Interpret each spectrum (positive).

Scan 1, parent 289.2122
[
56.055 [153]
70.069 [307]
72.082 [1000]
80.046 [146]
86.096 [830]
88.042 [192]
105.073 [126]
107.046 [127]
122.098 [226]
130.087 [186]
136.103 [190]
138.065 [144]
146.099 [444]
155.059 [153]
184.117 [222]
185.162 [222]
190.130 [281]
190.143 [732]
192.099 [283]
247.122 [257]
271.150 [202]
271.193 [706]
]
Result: Tentative composition C14H29N2O4+. Retention 451 s.

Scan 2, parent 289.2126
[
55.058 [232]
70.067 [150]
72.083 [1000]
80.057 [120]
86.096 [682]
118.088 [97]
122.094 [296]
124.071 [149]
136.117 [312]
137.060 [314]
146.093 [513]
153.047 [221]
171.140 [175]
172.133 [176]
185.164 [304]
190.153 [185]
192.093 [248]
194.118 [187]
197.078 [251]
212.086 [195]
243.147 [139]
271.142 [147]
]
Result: Composition C14H29N2O4+; not identified further. A better scan would help confirm this. Retention 452 s.

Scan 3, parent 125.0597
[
51.027 [59]
52.029 [210]
56.968 [105]
65.039 [1000] <C5H5+>
71.955 [71]
77.041 [49]
80.022 [50]
81.030 [275]
87.986 [39]
93.032 [161] <C6H5O+>
110.031 [87]
118.975 [30]
]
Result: [M+H]+ of C7H8O2, probably Guaiacol, COc1ccccc1O. Class: Phenols. (p = 0.75). Retention 453 s.
Chance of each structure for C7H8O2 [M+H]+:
  Guaiacol, COc1ccccc1O: 0.75
  4-methoxycyclohexa-2,4-dien-1-one, COC1=CCC(=O)C=C1: 0.08
  methyl cyclopenta-1,4-diene-1-carboxylate, COC(=O)C1=CCC=C1: 0.04
  5-methoxycyclohexa-2,4-dien-1-one, COC1=CC=CC(=O)C1: 0.04
  something else: 0.09

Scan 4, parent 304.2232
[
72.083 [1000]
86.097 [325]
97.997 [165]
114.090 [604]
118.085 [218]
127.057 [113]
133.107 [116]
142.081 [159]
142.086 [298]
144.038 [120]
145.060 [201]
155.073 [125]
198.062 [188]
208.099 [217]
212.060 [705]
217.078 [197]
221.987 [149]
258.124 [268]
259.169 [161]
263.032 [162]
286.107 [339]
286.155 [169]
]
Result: Small ions: 145.060 C5H9N2O3+, 86.097 C5H12N+. No confident formula. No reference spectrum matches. Retention 453 s.

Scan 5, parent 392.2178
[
70.067 [494]
86.098 [125]
91.055 [68] <C7H7+>
116.071 [230] <C5H10NO2+>
120.084 [55]
136.075 [684] <C8H10NO+>
149.026 [398]
150.023 [103]
178.089 [56]
182.083 [74]
183.145 [51]
187.089 [81]
192.105 [82]
211.146 [122]
214.098 [49] <C12H12N3O+>
249.156 [517]
258.067 [54]
260.086 [68]
277.160 [105]
279.135 [1000] <C14H19N2O4+>
289.129 [57]
392.222 [391] <precursor>
]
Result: Tentatively Tyr-Leu-Pro, CC(C)CC(NC(=O)C(N)Cc1ccc(O)cc1)C(=O)N1CCCC1C(=O)O or a related isomer (C20H29N3O5, [M+H]+). (p = 0.51). Retention 453 s.

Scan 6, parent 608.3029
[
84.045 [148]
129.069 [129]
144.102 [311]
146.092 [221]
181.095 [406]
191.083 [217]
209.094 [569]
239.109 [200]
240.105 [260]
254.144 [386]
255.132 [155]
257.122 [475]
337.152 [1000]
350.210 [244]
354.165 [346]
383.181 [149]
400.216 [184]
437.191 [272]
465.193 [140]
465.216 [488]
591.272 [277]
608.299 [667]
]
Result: Small ions: 84.045 C4H6NO+. No confident formula. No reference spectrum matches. Retention 453 s.

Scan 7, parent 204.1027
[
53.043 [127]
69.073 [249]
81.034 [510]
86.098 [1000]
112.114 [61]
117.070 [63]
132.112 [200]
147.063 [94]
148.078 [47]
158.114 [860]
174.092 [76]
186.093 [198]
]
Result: Losses from the precursor: H2O to 186.093. Small ions: 132.112 C5H14N3O+, 117.070 C9H9+, 86.098 C5H12N+. No confident formula. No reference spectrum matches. Retention 454 s.

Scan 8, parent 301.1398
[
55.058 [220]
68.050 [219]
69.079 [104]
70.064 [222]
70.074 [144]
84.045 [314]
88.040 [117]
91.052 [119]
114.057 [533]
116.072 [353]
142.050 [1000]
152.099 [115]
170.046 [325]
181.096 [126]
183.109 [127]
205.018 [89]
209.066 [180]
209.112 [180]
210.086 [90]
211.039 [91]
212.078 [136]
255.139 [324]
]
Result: Small ions: 142.050 C6H8NO3+, 116.072 C5H10NO2+, 88.040 C3H6NO2+, 84.045 C4H6NO+, 70.064 C4H8N+, 68.050 C4H6N+. No confident formula. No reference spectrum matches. Retention 455 s.

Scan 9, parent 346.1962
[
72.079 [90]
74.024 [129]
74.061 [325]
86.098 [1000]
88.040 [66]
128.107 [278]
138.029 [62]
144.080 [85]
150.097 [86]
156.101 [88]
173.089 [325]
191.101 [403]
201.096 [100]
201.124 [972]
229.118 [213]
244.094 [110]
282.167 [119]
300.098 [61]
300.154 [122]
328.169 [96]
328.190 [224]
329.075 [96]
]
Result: Losses from the precursor: C2H6O to 300.154. Small ions: 88.040 C3H6NO2+, 74.024 C2H4NO2+. No confident formula. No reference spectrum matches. Retention 455 s.

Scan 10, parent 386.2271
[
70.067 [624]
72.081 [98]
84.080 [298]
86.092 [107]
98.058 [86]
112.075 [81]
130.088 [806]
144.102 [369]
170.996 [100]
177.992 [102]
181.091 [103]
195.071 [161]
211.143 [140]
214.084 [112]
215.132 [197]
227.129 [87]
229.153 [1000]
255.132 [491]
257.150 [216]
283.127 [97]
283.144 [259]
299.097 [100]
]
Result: Small ions: 130.088 C6H12NO2+, 84.080 C5H10N+, 72.081 C4H10N+. No confident formula. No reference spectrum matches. Retention 455 s.

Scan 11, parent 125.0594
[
50.018 [195]
51.028 [113]
65.039 [1000] <C5H5+>
77.035 [46]
82.040 [48]
93.031 [127]
110.028 [455]
]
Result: [M+H]+ of C7H8O2, probably Guaiacol, COc1ccccc1O. (p = 0.76). Retention 456 s.
Chance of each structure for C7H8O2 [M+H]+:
  Guaiacol, COc1ccccc1O: 0.76
  4-methoxycyclohexa-2,4-dien-1-one, COC1=CCC(=O)C=C1: 0.08
  methyl cyclopenta-1,4-diene-1-carboxylate, COC(=O)C1=CCC=C1: 0.04
  5-methoxycyclohexa-2,4-dien-1-one, COC1=CC=CC(=O)C1: 0.04
  something else: 0.08

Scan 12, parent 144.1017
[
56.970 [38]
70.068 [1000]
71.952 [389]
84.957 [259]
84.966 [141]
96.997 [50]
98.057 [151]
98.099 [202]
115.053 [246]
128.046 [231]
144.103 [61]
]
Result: Tentative composition C7H14NO2+. This ion alone may not settle the call. Much of the strong signal is not assigned to this ion. Retention 457 s.

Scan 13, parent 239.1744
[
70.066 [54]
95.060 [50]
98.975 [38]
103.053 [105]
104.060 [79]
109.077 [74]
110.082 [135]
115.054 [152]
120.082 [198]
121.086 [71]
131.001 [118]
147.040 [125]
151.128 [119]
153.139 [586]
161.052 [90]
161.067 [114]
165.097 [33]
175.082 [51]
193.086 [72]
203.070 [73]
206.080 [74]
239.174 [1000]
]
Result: Small ions: 153.139 C9H17N2+, 109.077 C6H9N2+, 95.060 C5H7N2+, 70.066 C4H8N+. Formula candidates: C13H23N2O2+ 0.21. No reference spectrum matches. Retention 457 s.

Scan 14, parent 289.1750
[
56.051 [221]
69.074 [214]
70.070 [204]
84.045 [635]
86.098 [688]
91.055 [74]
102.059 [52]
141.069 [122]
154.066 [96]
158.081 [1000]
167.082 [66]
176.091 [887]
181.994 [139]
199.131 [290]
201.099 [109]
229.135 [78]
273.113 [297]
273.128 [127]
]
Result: Small ions: 91.055 C7H7+, 84.045 C4H6NO+. No confident formula. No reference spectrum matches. Retention 458 s.

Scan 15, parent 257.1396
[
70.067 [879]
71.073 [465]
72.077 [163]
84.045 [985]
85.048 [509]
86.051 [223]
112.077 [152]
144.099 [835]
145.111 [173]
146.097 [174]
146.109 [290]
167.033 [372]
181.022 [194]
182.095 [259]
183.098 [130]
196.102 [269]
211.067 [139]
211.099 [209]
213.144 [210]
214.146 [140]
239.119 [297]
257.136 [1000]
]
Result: Tentative composition C12H19N2O4+. The selected precursor is its M+2 isotope peak. Retention 459 s.

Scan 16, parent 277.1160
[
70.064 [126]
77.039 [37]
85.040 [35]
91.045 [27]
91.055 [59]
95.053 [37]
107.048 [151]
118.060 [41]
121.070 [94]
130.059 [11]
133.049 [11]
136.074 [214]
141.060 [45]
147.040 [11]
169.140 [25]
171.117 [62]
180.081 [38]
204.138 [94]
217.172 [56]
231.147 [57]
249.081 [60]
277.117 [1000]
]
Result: Composition C12H18N2NaO4+; not identified further. This ion alone may not settle the call. Retention 460 s.

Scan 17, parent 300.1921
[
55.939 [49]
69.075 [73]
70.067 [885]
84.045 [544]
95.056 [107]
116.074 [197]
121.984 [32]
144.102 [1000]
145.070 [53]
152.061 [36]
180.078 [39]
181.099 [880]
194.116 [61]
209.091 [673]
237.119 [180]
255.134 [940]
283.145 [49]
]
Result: Losses from the precursor: C2H7N to 255.134. Small ions: 84.045 C4H6NO+. No confident formula. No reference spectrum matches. Retention 460 s.

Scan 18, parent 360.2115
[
70.067 [691]
72.082 [293] <C4H10N+>
84.083 [152]
86.099 [1000]
102.052 [304]
103.054 [103]
116.071 [156] <C5H10NO2+>
118.084 [212]
120.082 [473]
130.089 [428]
183.113 [664] <C9H15N2O2+>
197.138 [304]
201.124 [735] <C9H17N2O3+>
213.127 [695] <C15H17O+>
215.140 [738] <C10H19N2O3+>
217.131 [318]
228.091 [87]
229.115 [578]
243.134 [784] <C11H19N2O4+>
245.118 [204] <C15H17O3+>
247.131 [543] <C10H19N2O5+>
315.181 [103]
]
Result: Composition C16H30N3O6+; not identified further. (p = 1.00). Retention 462 s.

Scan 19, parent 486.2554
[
72.084 [89]
84.080 [133] <C5H10N+>
86.100 [98]
130.086 [1000] <C6H12NO2+>
144.100 [150]
181.093 [212] <C4H13N4O4+>
185.091 [553]
186.120 [161]
197.092 [111] <C9H13N2O3+>
209.095 [209] <C15H13O+>
215.137 [125]
232.120 [150]
243.171 [123] <C12H23N2O3+>
244.126 [216] <C5H18N5O6+>
244.167 [154]
255.132 [347]
272.121 [949] <C6H18N5O7+>
281.030 [88]
371.179 [114] <C17H27N2O7+>
371.199 [279]
468.160 [114]
486.261 [363] <precursor>
]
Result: Tentative composition C21H36N5O8+. This ion alone may not settle the call. (p = 0.80). Retention 463 s.

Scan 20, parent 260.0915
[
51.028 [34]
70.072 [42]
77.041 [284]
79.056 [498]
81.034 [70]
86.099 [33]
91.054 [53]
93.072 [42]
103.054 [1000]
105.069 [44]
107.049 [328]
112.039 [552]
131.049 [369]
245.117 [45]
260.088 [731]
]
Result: Losses from the precursor: C5H7NO3 to 131.049. Small ions: 103.054 C8H7+, 91.054 C7H7+. No confident formula. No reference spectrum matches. Retention 464 s.

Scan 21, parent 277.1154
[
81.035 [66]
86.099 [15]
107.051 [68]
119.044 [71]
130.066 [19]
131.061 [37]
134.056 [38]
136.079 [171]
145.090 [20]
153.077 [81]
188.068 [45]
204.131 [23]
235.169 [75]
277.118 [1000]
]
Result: Composition C12H18N2NaO4+; not identified further. This ion alone may not settle the call. Retention 464 s.

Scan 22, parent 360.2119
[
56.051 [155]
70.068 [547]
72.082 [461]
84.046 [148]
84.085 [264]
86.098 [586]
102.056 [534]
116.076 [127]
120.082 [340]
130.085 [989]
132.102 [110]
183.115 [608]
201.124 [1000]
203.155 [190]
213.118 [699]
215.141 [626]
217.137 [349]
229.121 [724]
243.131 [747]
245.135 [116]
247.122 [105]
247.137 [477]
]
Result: Composition C16H30N3O6+; not identified further. A better scan would help confirm this. Retention 464 s.

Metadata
Source given for the study: vinegar
Mass spectrometer: Agilent 5977B,  TripleTOF5600
Material: commercial vinegar
Data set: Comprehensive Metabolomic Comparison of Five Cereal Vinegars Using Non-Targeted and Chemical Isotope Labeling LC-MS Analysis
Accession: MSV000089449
